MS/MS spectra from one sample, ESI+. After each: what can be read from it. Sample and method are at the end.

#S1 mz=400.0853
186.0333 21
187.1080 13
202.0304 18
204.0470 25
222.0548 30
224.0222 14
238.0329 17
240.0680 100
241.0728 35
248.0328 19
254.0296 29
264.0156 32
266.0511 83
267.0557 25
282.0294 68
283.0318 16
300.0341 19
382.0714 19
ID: Mass differences fit H2O to 382.0714, C6H10O5 to 238.0329. Elutes at 2.9 min.

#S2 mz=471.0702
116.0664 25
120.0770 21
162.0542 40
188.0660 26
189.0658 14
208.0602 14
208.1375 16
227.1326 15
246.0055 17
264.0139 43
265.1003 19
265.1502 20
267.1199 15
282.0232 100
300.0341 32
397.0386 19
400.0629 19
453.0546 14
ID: Mass differences fit H2O to 453.0546. Elutes at 2.9 min.

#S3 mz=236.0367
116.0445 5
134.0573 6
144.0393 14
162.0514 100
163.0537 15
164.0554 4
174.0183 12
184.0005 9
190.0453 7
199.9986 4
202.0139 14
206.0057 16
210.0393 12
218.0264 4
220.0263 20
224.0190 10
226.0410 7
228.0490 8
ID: Tentative composition C11H10NO3S+. A better scan would help confirm this. Some main peaks are unassigned, so the spectrum may be mixed. Elutes at 2.9 min.

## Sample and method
Source: Mus musculus
Acquired on: maXis
This injection: material: feces; strain: C57BL/6NHsd
Study: Letrozole Treated Mice Fecal Metabolome
Accession: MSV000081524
